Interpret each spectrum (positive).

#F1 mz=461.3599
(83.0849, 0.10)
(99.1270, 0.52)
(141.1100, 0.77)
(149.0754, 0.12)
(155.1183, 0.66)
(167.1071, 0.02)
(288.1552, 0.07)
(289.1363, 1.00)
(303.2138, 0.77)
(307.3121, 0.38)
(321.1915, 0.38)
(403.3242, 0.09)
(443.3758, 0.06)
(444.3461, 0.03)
Best ion formula, uncertain: C29H49O4+. This ion alone may not settle the call. Much of the strong signal is not assigned to this ion. It comes off at 4846 s.

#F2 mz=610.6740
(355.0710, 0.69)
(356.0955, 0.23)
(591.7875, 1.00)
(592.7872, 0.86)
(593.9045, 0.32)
Reads as inorganic or metal-containing ion. It comes off at 4853 s.

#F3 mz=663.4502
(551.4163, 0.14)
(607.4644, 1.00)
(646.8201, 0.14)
[M+H]+ of C42H63O4P, probably Tris(2,4-di-tert-butylphenyl)phosphate, CC(C)(C)c1ccc(OP(=O)(Oc2ccc(C(C)(C)C)cc2C(C)(C)C)Oc2ccc(C(C)(C)C)cc2C(C)(C)C)c(C(C)(C)C)c1. This scan alone may not settle the call. It comes off at 4874 s.
Chance of each structure for C42H63O4P [M+H]+: Tris(2,4-di-tert-butylphenyl)phosphate, CC(C)(C)c1ccc(OP(=O)(Oc2ccc(C(C)(C)C)cc2C(C)(C)C)Oc2ccc(C(C)(C)C)cc2C(C)(C)C)c(C(C)(C)C)c1 0.74 | tris(3,5-ditert-butylphenyl) phosphate, CC(C)(C)c1cc(OP(=O)(Oc2cc(C(C)(C)C)cc(C(C)(C)C)c2)Oc2cc(C(C)(C)C)cc(C(C)(C)C)c2)cc(C(C)(C)C)c1 0.04 | not listed 0.22

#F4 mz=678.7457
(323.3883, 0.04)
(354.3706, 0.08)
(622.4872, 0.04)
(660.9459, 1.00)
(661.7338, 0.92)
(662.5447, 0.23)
Reads as inorganic or metal-containing ion. It comes off at 4893 s.

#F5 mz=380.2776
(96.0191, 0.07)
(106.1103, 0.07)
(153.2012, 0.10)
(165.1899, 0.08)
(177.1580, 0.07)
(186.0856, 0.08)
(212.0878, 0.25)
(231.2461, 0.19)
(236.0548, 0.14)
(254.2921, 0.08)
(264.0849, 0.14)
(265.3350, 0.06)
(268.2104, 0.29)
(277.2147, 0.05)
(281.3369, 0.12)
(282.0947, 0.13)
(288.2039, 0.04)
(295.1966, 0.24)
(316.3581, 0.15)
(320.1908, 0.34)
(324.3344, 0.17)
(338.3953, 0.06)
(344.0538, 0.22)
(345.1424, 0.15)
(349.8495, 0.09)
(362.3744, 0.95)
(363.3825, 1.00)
Best ion formula, uncertain: C22H38NO4+. It comes off at 4905 s.

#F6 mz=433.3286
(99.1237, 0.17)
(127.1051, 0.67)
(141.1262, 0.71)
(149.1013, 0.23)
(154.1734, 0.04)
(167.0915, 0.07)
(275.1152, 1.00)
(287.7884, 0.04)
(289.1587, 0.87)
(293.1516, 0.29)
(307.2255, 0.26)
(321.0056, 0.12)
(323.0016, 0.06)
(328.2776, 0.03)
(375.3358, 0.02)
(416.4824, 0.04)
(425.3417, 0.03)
Best ion formula, uncertain: C27H45O4+. Much of the strong signal is not assigned to this ion. It comes off at 4921 s.

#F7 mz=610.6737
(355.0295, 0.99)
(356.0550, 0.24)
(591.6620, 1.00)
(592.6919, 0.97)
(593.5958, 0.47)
Reads as inorganic or metal-containing ion. It comes off at 4925 s.

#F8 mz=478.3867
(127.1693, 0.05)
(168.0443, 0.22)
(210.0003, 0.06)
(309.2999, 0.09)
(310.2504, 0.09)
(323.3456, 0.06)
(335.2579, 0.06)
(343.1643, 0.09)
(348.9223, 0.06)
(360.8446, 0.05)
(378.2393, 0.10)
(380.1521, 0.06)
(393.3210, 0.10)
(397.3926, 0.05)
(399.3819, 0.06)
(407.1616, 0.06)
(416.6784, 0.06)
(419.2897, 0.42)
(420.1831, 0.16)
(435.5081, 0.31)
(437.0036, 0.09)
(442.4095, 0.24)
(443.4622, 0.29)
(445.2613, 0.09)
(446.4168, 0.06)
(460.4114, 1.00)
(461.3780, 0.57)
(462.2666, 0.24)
Best ion formula, uncertain: C29H52NO4+. Much of the strong signal is not assigned to this ion. It comes off at 4937 s.

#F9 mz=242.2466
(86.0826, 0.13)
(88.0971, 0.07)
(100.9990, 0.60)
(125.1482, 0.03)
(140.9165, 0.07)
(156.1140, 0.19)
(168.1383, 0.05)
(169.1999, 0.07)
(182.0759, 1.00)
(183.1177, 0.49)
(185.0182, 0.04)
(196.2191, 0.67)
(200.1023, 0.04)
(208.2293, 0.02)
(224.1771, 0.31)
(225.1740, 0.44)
Best ion formula, uncertain: C15H32NO+. This scan alone may not settle the call. Much of the strong signal is not assigned to this ion. It comes off at 4946 s.

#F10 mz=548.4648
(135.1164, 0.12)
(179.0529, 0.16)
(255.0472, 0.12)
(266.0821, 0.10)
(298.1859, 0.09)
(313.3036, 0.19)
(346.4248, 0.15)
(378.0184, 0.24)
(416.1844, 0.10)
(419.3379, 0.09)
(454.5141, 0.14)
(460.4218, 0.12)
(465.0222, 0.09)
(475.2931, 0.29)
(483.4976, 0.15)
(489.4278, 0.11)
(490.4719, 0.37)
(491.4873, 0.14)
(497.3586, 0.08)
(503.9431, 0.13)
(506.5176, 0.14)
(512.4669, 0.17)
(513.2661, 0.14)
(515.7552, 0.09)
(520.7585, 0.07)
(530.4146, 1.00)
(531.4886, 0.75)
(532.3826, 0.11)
Best ion formula, uncertain: C34H62NO4+. This scan alone may not settle the call. It comes off at 4955 s.

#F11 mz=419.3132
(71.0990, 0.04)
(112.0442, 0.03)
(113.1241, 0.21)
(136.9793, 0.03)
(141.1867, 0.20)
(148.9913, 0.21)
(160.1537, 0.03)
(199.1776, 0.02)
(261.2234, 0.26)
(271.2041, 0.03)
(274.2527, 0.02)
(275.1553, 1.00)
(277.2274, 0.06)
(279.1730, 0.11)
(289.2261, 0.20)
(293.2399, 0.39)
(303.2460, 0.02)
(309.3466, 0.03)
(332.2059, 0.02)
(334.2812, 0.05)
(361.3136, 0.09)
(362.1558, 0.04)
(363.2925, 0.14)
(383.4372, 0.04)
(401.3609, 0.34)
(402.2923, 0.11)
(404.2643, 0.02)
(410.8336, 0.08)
Best ion formula, uncertain: C26H43O4+. This scan alone may not settle the call. Much of the strong signal is not assigned to this ion. It comes off at 4990 s.

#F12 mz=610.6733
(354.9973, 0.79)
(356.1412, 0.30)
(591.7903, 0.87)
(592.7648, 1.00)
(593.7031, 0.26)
Reads as inorganic or metal-containing ion. It comes off at 4998 s.

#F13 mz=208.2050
(100.1118, 0.01) [C6H14N+]
(106.1462, 0.01)
(208.2053, 1.00) [precursor]
Composition C14H26N+; not identified further. This scan alone may not settle the call. It comes off at 5011 s.

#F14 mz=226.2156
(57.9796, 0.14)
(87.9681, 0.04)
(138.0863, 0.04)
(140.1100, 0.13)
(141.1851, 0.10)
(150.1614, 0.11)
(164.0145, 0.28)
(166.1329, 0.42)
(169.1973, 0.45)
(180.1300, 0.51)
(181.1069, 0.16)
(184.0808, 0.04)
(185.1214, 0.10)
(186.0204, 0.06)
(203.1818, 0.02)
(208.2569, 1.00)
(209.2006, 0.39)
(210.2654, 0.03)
Best ion formula, uncertain: C14H28NO+. This ion alone may not settle the call. Much of the strong signal is not assigned to this ion. It comes off at 5044 s.

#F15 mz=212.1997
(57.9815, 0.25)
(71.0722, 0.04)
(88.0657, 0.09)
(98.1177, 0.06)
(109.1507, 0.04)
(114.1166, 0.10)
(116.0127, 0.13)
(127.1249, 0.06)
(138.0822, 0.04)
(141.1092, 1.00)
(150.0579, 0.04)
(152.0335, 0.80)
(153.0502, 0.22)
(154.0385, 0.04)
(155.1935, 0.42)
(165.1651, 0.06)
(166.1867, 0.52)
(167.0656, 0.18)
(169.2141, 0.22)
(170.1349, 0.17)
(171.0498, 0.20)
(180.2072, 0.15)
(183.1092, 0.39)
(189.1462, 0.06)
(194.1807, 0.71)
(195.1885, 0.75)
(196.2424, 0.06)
Best ion formula, uncertain: C13H26NO+. Much of the strong signal is not assigned to this ion. It comes off at 5053 s.

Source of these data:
Source: Homo sapiens
Acquired on: LTQ Orbitrap Velos
Preparation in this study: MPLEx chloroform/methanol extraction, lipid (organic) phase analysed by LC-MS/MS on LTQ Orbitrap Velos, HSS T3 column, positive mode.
Run details: material: primary human microvascular endothelial cells; time: 48 h; treatment: mock infection; method: lipidomics, positive mode, HSS T3 column, LTQ Orbitrap Velos; extract: MPLEx chloroform phase (lipids)
Study: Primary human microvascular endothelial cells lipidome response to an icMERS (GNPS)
